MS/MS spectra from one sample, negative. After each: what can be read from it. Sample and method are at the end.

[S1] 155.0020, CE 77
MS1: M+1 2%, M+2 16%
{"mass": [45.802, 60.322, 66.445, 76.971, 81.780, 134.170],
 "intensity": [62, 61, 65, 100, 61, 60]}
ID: Best ion formula, uncertain: C3H7O5S-. A better scan would help confirm this. tR 1106 s.

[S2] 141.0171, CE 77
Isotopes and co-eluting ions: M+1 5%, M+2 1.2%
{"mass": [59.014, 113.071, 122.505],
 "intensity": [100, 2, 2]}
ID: Best ion formula, uncertain: C4H6NaO4-. Another ion of the same compound would help confirm this. (p = 0.90). tR 1102 s.
Fragment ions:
59.014 = C2H3O2- loss of C2H3NaO2

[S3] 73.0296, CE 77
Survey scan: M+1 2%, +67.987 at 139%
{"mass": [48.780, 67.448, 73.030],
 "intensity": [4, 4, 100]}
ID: Best ion formula, uncertain: C3H5O2-. A better scan would help confirm this. tR 1104 s.

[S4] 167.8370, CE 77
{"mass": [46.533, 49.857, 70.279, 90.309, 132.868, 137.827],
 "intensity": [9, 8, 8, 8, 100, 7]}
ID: Likely inorganic or metal-containing ion. A better scan would help confirm this. (p = 0.76). tR 1103 s.

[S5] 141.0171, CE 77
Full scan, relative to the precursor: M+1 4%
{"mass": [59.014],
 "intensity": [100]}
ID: Best ion formula, uncertain: C4H6NaO4-. Another ion of the same compound would help confirm this. (p = 0.70). tR 1105 s.
Fragment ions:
59.014 = C2H3O2- loss of C2H3NaO2

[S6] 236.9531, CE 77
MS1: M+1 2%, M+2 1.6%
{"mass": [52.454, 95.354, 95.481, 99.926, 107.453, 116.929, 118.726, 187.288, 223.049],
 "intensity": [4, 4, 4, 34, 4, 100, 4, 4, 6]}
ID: Likely inorganic or metal-containing ion. A better scan would help confirm this. (p = 0.78). tR 1102 s.

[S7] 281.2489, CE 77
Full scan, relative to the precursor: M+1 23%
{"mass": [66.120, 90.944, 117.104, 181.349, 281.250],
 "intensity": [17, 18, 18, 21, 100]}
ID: Ion formula C18H33O2-; adduct and structure open. A better scan would help confirm this. tR 1105 s.

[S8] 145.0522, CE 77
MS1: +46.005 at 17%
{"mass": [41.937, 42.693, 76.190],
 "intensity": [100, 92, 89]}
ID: Ion formula C7H5N4-; adduct and structure open. A better scan would help confirm this. Some main peaks are unassigned, so the spectrum may be mixed. tR 1105 s.

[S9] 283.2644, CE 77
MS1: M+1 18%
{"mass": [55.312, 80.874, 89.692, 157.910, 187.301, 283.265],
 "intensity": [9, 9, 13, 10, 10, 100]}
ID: Ion formula C18H35O2-; adduct and structure open. A better scan would help confirm this. tR 1105 s.

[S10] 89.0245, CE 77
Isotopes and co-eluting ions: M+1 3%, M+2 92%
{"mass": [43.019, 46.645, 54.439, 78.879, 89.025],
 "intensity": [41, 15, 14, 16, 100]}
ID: Ion formula C3H5O3-; adduct and structure open. A better scan would help confirm this. tR 1103 s.

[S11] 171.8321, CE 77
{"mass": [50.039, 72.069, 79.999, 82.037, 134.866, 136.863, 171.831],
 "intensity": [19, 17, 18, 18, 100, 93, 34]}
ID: Likely inorganic or metal-containing ion. A better scan would help confirm this. (p = 0.78). tR 1106 s.

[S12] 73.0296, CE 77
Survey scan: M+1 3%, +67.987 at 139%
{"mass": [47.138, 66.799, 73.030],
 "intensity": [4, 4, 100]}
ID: Ion formula C3H5O2-; adduct and structure open. A better scan would help confirm this. tR 1101 s.

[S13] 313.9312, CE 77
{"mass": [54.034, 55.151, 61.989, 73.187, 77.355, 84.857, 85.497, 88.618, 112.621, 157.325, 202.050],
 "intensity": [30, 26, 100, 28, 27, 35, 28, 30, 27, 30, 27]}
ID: Likely inorganic or metal-containing ion. A better scan would help confirm this. (p = 0.78). tR 1102 s.

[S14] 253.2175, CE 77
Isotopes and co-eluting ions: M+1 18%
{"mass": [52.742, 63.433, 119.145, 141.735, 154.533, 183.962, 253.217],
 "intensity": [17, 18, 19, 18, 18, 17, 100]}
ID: Ion formula C16H29O2-; adduct and structure open. A better scan would help confirm this. Some main peaks are unassigned, so the spectrum may be mixed. tR 1104 s.

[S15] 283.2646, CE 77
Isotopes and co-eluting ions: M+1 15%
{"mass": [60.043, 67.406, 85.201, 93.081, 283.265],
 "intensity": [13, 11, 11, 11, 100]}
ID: Ion formula C18H35O2-; adduct and structure open. A better scan would help confirm this. tR 1101 s.

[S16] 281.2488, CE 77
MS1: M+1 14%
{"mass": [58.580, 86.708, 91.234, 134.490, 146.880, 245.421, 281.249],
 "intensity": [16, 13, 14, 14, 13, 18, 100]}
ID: Best ion formula, uncertain: C18H33O2-. A better scan would help confirm this. tR 1101 s.

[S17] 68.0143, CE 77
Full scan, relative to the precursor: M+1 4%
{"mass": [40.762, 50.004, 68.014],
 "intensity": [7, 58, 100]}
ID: Ion C3H2NO-, likely [M-H]- of C3H3NO; structure open. A better scan would help confirm this. (p = 0.85). tR 1104 s.
Fragment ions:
50.004 = C3N- loss of H2O
68.014 = precursor

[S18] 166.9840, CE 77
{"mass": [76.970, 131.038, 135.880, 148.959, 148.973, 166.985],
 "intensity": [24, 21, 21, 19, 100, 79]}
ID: Best ion formula, uncertain: C4H7O3S2-. A better scan would help confirm this. (p = 0.85). tR 1103 s.
Fragment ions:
76.970 = CHO2S- loss of C3H6OS
148.973 = C4H5O2S2- loss of H2O
166.985 = precursor

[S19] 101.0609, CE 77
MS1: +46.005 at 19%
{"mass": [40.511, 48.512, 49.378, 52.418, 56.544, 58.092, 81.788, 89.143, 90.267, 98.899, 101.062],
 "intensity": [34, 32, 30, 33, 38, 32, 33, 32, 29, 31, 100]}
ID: Best ion formula, uncertain: C5H9O2-. A better scan would help confirm this. Some main peaks are unassigned, so the spectrum may be mixed. tR 1100 s.

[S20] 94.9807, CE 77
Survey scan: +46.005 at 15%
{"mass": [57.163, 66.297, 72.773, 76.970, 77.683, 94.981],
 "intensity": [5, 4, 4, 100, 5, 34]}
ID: Ion CH3O3S-, likely [M-H]- of CH4O3S; structure open. A better scan would help confirm this. (p = 0.78). tR 1104 s.
Possible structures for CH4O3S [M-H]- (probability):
Methanesulfonic acid, CS(=O)(=O)O 29%
C=S(=O)(O)O 5%
hydroxymethanesulfinic acid, O=S(O)CO 3%
none of these 63%
Fragment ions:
76.970 = CHO2S- loss of H2O
94.981 = precursor

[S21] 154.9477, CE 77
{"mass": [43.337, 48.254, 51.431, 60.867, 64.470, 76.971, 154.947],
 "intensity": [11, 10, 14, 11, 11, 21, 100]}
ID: Best ion formula, uncertain: C2H3O4S2-. A better scan would help confirm this. The spectrum may be mixed. tR 1105 s.

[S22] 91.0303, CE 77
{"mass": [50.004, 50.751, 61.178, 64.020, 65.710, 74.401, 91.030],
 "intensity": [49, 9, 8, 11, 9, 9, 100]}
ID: Ion C5H3N2-, likely [M-H]- of C5H4N2; structure open. (p = 0.98). tR 1104 s.
Possible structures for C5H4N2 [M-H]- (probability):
Pyrrole-2-carbonitrile, N#Cc1ccc[nH]1 11%
1H-pyrrole-3-carbonitrile, N#Cc1cc[nH]c1 7%
pent-2-enedinitrile, N#CC=CCC#N 3%
none of these 79%
Fragment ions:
50.004 = C3N- loss of C2H3N
64.020 = C4H2N- loss of HCN
91.030 = precursor

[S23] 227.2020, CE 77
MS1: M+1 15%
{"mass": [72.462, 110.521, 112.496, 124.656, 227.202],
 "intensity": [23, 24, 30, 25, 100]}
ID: Best ion formula, uncertain: C14H27O2-. A better scan would help confirm this. Some main peaks are unassigned, so the spectrum may be mixed. tR 1104 s.

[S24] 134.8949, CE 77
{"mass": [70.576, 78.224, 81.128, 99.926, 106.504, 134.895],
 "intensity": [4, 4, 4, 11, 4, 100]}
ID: Likely inorganic or metal-containing ion. A better scan would help confirm this. (p = 0.78). tR 1104 s.

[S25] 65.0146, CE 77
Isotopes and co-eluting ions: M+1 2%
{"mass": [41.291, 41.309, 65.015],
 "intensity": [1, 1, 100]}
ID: Ion formula C3HN2-; adduct and structure open. A better scan would help confirm this. tR 1105 s.

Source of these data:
Species: Escherichia coli
MS platform: Thermo Orbitrap Exploris 240
Sample: time: 4 h; strain: clinical isolate; material: bacterial cell pellet; dose: 4x MIC
Study: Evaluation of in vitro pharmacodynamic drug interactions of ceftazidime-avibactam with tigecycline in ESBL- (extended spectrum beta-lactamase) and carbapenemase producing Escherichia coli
